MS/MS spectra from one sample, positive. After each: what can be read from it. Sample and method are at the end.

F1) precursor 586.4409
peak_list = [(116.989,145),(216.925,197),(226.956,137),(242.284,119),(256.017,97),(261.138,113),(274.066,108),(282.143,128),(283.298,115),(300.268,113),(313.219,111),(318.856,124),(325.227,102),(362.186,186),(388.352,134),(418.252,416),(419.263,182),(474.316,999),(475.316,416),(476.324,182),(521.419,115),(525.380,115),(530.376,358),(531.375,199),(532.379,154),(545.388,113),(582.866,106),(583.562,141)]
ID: Ion formula probably C38H56N3O2+. A better scan would help confirm this. tR 706 s.

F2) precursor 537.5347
peak_list = [(132.099,30),(281.295,114,"C18H37N2+"),(282.280,999,"C18H36NO+"),(283.283,215),(284.287,35),(299.307,105,"C18H39N2O+"),(300.308,51)]
ID: Ion formula probably C34H69N2O2+. A better scan would help confirm this. tR 639 s.
Structure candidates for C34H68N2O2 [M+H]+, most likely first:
N-[2-(hexadecanoylamino)ethyl]hexadecanamide, CCCCCCCCCCCCCCCC(=O)NCCNC(=O)CCCCCCCCCCCCCCC: 0.24
2-hexyl-N-[2-(2-hexyldecanoylamino)ethyl]decanamide, CCCCCCCCC(CCCCCC)C(=O)NCCNC(=O)C(CCCCCC)CCCCCCCC: 0.03
not listed: 0.73

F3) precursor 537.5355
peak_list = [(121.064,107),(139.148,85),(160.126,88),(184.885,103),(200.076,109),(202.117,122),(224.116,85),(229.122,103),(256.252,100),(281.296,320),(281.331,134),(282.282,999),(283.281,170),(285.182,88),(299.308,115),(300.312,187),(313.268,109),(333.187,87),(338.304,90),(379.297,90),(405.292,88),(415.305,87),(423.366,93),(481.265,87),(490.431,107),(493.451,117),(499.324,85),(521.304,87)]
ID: Ion formula probably C34H69N2O2+. A better scan would help confirm this. tR 632 s.

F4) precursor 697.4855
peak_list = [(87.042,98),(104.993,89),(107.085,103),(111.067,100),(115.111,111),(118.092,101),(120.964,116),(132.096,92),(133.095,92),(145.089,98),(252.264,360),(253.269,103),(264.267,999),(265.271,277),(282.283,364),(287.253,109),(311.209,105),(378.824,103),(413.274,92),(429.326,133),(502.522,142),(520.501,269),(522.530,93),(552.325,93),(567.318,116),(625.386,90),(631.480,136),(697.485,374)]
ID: Ion formula probably C39H70O8P+. Another ion of the same compound would help confirm this. Much of the strong signal is not assigned to this ion. tR 659 s.

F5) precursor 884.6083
peak_list = [(84.084,65),(85.028,75,"C4H5O2+"),(97.027,104,"C3H6NaO2+"),(97.101,60,"C7H13+"),(111.114,71),(125.130,57),(127.039,168,"C6H7O3+"),(145.048,290),(147.061,58),(151.145,63),(207.136,65),(207.211,109,"C15H27+"),(225.220,90,"C15H29O+"),(260.158,111),(297.240,58),(299.258,75,"C18H35O3+"),(351.254,79),(369.262,457),(370.271,114),(383.277,100),(387.276,999),(387.311,124,"C22H43O5+"),(388.279,307),(389.282,72),(401.289,103),(667.518,68),(675.632,59,"C44H83O4+"),(884.605,892,"C46H87NNaO13+ (precursor)")]
ID: Tentatively the lipid Hex2Cer 34:1;O2 (C46H87NO13, [M+Na]+). Another ion of the same compound would help confirm this. tR 637 s.

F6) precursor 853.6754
peak_list = [(86.094,360),(123.116,134,"C9H15+"),(138.055,136,"C7H8NO2+"),(184.072,999,"C5H15NO4P+"),(219.176,127),(301.221,228),(337.263,185),(366.126,157),(397.372,159),(418.154,136),(457.233,127),(553.260,136),(576.237,129),(601.514,215),(671.621,157),(673.497,170),(791.441,170),(791.615,146),(792.553,153),(793.462,127),(794.454,142),(794.602,495,"C46H85NO7P+"),(795.456,174),(795.604,390,"C45H84N2O7P+"),(796.602,217),(850.665,151),(851.656,207),(853.675,803,"C49H94N2O7P+ (precursor)")]
ID: Ion formula probably C49H94N2O7P+. tR 538 s.

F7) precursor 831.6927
peak_list = [(106.051,83,"C3H8NO3+"),(125.009,101),(133.086,85),(143.087,96),(162.076,64,"C6H12NO4+"),(183.897,90),(184.074,999),(185.078,111),(194.994,75),(204.089,77),(241.029,81),(262.907,63),(297.995,93),(301.723,68),(353.295,64),(404.256,77),(418.158,101),(430.372,78),(533.278,79),(534.141,75),(534.274,73),(538.099,68),(573.030,66),(598.198,67),(622.149,68),(773.305,73),(775.368,66),(831.693,101,"C47H96N2O7P+ (precursor)")]
ID: Ion formula probably C47H96N2O7P+. A better scan would help confirm this. tR 427 s.

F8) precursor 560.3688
peak_list = [(115.038,110,"C5H7O3+"),(119.088,224),(120.965,143),(137.131,114,"C10H17+"),(143.113,132),(149.079,125),(149.132,121,"C11H17+"),(163.146,132),(175.030,110),(180.903,105),(195.002,314,"C3H9NaO6P+"),(239.147,107),(242.018,103),(282.145,121),(293.922,116),(323.264,114),(329.113,105),(397.368,529,"C25H49O3+"),(414.299,125),(420.352,117),(437.358,143,"C25H50NaO4+"),(479.360,112),(499.313,235,"C25H49NaO6P+"),(500.317,159),(517.327,999,"C25H51NaO7P+"),(518.331,410),(519.327,309),(560.369,143,"C27H56NNaO7P+ (precursor)")]
ID: Tentatively the lipid LPE 22:0 (C27H56NO7P, [M+Na]+). tR 531 s.

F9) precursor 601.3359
peak_list = [(81.035,46),(83.095,44),(85.100,45,"C6H13+"),(87.085,38),(95.096,45),(98.980,44),(113.138,48),(123.118,38),(145.046,41),(155.009,124,"C3H8O5P+"),(173.024,117),(219.197,44),(254.286,40),(261.039,155,"C13H9O6+"),(267.266,89,"C18H35O+"),(287.681,44),(300.235,106),(301.242,54),(303.244,40),(305.262,42),(306.163,40),(317.067,58),(321.246,40),(333.172,48),(335.070,126,"C9H20O11P+"),(341.306,999,"C21H41O3+"),(341.391,40),(342.308,395)]
ID: Likely the lipid LPI 18:0 (C27H53O12P, [M+H]+). tR 430 s.

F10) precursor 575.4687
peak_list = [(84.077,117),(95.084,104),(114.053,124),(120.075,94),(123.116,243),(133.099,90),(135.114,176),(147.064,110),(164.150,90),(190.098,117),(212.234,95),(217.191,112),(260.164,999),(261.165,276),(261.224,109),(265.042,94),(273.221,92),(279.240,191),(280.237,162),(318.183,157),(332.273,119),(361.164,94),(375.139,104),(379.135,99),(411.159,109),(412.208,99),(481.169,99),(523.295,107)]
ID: Unknown. tR 359 s.

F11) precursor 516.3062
peak_list = [(81.067,86),(97.103,86),(120.964,157),(145.089,114),(149.130,94),(153.143,127),(155.015,86),(167.149,98),(176.991,200,"C3H7NaO5P+"),(216.071,92),(217.059,97,"C7H15NaO4P+"),(221.120,106),(236.171,91),(250.147,85),(265.159,94,"C19H21O+"),(353.305,133,"C22H41O3+"),(354.313,89),(393.288,136),(417.703,104),(454.933,95),(455.256,215),(473.262,999,"C22H43NaO7P+"),(474.266,247),(474.386,89),(475.266,138),(478.017,94),(499.448,97),(516.311,112)]
ID: Ion C24H48NNaO7P+, likely [M+Na]+ of C24H48NO7P; structure open. Likely class: Glycerophospholipids. tR 432 s.

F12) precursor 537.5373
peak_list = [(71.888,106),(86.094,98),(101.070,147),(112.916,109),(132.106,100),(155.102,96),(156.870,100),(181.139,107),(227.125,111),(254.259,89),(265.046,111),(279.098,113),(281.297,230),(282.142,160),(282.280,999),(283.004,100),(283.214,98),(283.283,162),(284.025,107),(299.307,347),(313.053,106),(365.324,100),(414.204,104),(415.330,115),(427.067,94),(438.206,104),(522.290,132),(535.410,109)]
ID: Ion formula probably C34H69N2O2+. tR 631 s.

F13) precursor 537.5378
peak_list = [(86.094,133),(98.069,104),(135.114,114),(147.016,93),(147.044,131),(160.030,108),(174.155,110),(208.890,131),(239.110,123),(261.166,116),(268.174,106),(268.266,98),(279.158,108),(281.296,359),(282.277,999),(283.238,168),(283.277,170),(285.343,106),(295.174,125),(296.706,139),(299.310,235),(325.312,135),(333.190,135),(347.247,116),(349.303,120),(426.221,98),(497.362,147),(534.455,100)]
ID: Ion formula probably C34H69N2O2+. tR 671 s.

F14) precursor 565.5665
peak_list = [(87.978,71),(90.975,56),(109.100,58,"C8H13+"),(138.995,68),(155.008,60),(176.070,71),(183.078,66),(213.117,55),(226.960,58),(228.088,67),(255.050,52),(261.854,52),(281.294,223,"C18H37N2+"),(282.280,999,"C18H36NO+"),(283.284,180),(284.283,59),(299.306,104,"C18H39N2O+"),(300.302,70),(310.311,570,"C20H40NO+"),(311.314,128),(327.338,112,"C20H43N2O+"),(391.212,56),(422.302,61),(425.399,94),(426.403,54),(530.388,61),(562.462,54),(565.567,72,"C36H73N2O2+ (precursor)")]
ID: [M+H]+ of C36H72N2O2; a weak lead is N-[2-(hexadecanoylamino)ethyl]octadecanamide, CCCCCCCCCCCCCCCCCC(=O)NCCNC(=O)CCCCCCCCCCCCCCC or something close to it. A better scan would help confirm this. tR 646 s.
Structure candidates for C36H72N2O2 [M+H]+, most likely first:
N-[2-(hexadecanoylamino)ethyl]octadecanamide, CCCCCCCCCCCCCCCCCC(=O)NCCNC(=O)CCCCCCCCCCCCCCC: 0.69
not listed: 0.31

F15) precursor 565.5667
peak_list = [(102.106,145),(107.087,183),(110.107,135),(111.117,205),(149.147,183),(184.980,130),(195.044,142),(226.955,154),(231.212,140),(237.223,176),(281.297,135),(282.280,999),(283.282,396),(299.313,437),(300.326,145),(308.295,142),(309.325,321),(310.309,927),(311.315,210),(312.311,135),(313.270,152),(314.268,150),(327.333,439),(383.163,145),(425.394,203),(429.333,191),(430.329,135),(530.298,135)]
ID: Ion formula C36H73N2O2+; adduct and structure open. A better scan would help confirm this. tR 663 s.

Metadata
Species named by the depositors: Homo sapiens
Acquired on: maXis
Preparation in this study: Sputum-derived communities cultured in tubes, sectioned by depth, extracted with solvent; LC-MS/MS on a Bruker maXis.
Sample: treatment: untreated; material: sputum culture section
Study: 3D WinCF Tubes
Keywords: cystic fibrosis
Accession: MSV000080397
